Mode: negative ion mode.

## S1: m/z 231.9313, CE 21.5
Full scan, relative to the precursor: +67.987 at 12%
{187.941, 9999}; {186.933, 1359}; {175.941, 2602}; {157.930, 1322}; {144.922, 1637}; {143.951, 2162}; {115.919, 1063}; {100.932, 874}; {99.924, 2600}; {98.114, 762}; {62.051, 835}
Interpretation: Reads as inorganic or metal-containing ion. Confidence 0.80. Observed at 13.3 min.

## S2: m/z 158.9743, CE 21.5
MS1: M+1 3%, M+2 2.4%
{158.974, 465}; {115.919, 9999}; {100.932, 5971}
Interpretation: Reads as inorganic or metal-containing ion. Confidence 0.80. Observed at 13.3 min.

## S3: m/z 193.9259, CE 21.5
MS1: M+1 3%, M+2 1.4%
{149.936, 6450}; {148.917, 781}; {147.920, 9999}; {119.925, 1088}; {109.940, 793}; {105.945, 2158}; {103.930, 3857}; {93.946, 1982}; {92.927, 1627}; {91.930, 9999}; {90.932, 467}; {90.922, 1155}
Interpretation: Reads as inorganic or metal-containing ion. Confidence 0.80. Observed at 13.4 min.

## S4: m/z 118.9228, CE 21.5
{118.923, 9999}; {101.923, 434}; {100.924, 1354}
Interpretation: Reads as inorganic or metal-containing ion. A better scan would help confirm this. Confidence 0.78. The spectrum may be mixed. Observed at 13.4 min.

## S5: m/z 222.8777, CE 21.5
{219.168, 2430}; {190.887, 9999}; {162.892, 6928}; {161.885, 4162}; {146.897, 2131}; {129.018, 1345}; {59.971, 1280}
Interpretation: Reads as inorganic or metal-containing ion. Confidence 0.80. Observed at 13.3 min.

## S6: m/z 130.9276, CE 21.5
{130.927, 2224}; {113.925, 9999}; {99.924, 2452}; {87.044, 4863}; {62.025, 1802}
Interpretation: Reads as inorganic or metal-containing ion. Confidence 0.80. The spectrum may be mixed. Observed at 13.3 min.

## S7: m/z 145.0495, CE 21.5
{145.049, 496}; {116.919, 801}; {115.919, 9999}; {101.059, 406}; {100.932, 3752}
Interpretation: Reads as inorganic or metal-containing ion. Confidence 0.80. The spectrum may be mixed. Observed at 13.3 min.

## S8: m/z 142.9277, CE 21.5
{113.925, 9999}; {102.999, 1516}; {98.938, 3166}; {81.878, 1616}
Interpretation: Reads as inorganic or metal-containing ion. Confidence 0.65. Observed at 13.4 min.

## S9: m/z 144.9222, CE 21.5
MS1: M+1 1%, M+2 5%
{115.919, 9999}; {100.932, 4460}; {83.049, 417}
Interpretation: Reads as inorganic or metal-containing ion. Confidence 0.80. Observed at 13.3 min.

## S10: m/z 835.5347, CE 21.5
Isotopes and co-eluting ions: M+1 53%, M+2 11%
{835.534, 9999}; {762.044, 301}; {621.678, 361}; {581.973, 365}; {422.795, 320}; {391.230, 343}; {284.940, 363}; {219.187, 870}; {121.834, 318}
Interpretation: Best ion formula, uncertain: C43H80O13P-. A better scan would help confirm this. Observed at 13.3 min.

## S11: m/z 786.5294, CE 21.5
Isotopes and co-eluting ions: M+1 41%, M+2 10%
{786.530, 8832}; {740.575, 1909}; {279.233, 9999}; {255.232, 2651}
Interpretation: Best ion formula, uncertain: C42H77NO10P-. Confidence 0.57. Observed at 13.2 min.
Peak assignments: 255.232: C16H31O2-; 279.233: C18H31O2-; 786.530: C42H77NO10P- (precursor)

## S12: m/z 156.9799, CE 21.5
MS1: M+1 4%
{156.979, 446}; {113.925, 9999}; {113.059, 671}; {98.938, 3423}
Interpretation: Reads as inorganic or metal-containing ion. Confidence 0.80. Observed at 13.2 min.

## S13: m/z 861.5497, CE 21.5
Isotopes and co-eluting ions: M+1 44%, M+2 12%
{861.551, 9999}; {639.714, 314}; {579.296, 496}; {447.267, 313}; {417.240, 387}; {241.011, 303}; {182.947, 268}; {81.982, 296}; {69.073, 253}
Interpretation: Best ion formula, uncertain: C45H82O13P-. Observed at 13.4 min.

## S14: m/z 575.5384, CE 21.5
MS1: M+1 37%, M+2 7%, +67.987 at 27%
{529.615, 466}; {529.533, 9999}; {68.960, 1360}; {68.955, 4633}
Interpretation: Reads as inorganic or metal-containing ion. Confidence 0.80. Observed at 13.3 min.

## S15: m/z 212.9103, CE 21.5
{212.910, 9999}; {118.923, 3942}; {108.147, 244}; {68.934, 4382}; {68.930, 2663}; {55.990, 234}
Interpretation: Reads as inorganic or metal-containing ion. Confidence 0.65. Observed at 13.2 min.

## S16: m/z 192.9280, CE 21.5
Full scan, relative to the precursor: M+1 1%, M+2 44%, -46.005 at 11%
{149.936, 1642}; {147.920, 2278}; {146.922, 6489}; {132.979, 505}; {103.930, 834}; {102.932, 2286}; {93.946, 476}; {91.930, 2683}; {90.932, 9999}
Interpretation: Reads as inorganic or metal-containing ion. Confidence 0.80. Observed at 13.4 min.

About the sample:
Organism or sample type: Solanum lycopersicum
Mass spectrometer: Thermo Q Exactive Plus Orbitrap
Study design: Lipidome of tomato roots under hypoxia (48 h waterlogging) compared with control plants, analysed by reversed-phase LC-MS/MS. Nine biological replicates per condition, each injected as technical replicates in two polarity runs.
Sample metadata: method: C30 reversed phase, negative mode; extract: isopropanol/chloroform/methanol lipid extraction; strain: Moneymaker; treatment: hypoxia (48 h waterlogging); material: roots
Title: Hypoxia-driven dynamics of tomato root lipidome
